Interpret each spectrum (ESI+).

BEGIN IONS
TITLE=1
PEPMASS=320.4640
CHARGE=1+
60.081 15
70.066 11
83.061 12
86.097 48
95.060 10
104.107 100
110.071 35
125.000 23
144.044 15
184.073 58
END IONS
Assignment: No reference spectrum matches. No formula scored well. Fragments with one fitting formula: 104.107 C5H14NO+, 86.097 C5H12N+, 83.061 C4H7N2+, 70.066 C4H8N+, 60.081 C3H10N+. Commonly read as 104.107 (choline), though other structures fit. Eluted at 3.0 min.

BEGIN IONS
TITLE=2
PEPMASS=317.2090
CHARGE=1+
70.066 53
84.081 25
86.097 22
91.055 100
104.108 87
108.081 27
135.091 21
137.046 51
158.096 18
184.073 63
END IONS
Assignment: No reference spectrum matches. No formula scored well. Fragments with one fitting formula: 108.081 C7H10N+, 104.108 C5H14NO+, 91.055 C7H7+, 86.097 C5H12N+, 84.081 C5H10N+, 70.066 C4H8N+. Commonly read as 104.108 (choline), 91.055 (benzyl or tropylium), 84.081 (lysine or pipecolate immonium), though other structures fit. Eluted at 3.0 min.

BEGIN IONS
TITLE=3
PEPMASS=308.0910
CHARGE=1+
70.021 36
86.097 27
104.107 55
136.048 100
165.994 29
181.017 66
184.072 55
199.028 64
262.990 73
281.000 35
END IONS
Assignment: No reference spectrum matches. No formula scored well. Fragments with one fitting formula: 104.107 C5H14NO+, 86.097 C5H12N+. Commonly read as 104.107 (choline), though other structures fit. Eluted at 3.0 min.

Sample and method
Organism or sample type: Papio
Acquired on: Q Exactive
Preparation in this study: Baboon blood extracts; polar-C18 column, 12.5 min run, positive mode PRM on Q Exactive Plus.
Material: blood
Method: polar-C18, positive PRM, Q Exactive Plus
Title: Massive UTEP BB Pos PRM 04192019
Repository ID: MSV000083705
